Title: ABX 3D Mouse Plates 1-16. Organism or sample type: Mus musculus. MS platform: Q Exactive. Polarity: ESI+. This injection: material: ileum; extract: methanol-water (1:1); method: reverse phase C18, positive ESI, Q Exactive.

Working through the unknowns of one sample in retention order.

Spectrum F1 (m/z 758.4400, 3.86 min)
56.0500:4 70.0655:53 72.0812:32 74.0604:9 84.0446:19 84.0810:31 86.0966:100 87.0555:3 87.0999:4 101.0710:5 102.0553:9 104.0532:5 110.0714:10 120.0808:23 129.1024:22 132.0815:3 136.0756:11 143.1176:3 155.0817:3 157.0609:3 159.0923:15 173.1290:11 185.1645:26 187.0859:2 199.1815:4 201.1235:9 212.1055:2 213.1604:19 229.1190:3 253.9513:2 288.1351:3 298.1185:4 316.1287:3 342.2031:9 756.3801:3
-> Low-mass fragments fit 173.1290 C8H17N2O2+, 159.0923 C10H11N2+, 136.0756 C8H10NO+, 120.0808 C8H10N+, 110.0714 C5H8N3+, 102.0553 C4H8NO2+, 86.0966 C5H12N+, 84.0810 C5H10N+, 84.0446 C4H6NO+, 74.0604 C3H8NO+, 72.0812 C4H10N+, 70.0655 C4H8N+. Formula: undetermined. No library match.

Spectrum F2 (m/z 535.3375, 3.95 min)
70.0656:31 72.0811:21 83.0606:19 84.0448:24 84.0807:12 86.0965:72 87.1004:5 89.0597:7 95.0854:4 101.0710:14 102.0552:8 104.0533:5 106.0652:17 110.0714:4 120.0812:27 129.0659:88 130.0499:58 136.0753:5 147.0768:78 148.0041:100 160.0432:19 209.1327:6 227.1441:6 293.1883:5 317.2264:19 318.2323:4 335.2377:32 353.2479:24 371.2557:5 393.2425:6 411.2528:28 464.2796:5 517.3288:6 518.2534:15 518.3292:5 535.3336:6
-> Ion C29H47N2O7+, likely [M+H]+ of C29H46N2O7; structure open.
Peaks: m/z 70.0656 C4H8N+; m/z 72.0811 C4H10N+; m/z 83.0606 C4H7N2+; m/z 84.0448 C4H6NO+; m/z 84.0807 C5H10N+; m/z 86.0965 C5H12N+; m/z 101.0710 C4H9N2O+; m/z 102.0552 C4H8NO2+; m/z 106.0652 C7H8N+; m/z 120.0812 C8H10N+; m/z 129.0659 C5H9N2O2+; m/z 130.0499 C5H8NO3+; m/z 136.0753 C8H10NO+; m/z 147.0768 C5H11N2O3+; m/z 209.1327 C16H17+; m/z 227.1441 C16H19O+; m/z 353.2479 C24H33O2+; m/z 371.2557 C19H35N2O5+; m/z 393.2425 C26H33O3+; m/z 411.2528 C26H35O4+; m/z 464.2796 C29H38NO4+ loss of H9NO3; m/z 517.3288 C29H45N2O6+ loss of H2O; m/z 535.3336 precursor
Chance of each structure for C29H46N2O7 [M+H]+: CC(CCC(=O)NC(CCC(N)=O)C(=O)O)C1CCC2C3C(=O)CC4CC(O)CCC4(C)C3CC(O)C12C (in silico), p=14%; none of these, p=86%

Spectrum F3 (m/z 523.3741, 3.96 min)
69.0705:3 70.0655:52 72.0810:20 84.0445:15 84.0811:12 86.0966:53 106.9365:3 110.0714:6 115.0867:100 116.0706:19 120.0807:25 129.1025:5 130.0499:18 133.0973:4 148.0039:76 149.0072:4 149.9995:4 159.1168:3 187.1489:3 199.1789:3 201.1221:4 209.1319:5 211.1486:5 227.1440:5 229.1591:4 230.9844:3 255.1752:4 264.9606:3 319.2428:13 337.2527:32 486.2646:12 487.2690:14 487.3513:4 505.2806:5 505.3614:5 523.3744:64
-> Low-mass fragments fit 130.0499 C5H8NO3+, 120.0807 C8H10N+, 116.0706 C5H10NO2+, 115.0867 C5H11N2O+, 110.0714 C5H8N3+, 86.0966 C5H12N+, 84.0811 C5H10N+, 84.0445 C4H6NO+, 72.0810 C4H10N+, 70.0655 C4H8N+. Formula: undetermined. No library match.
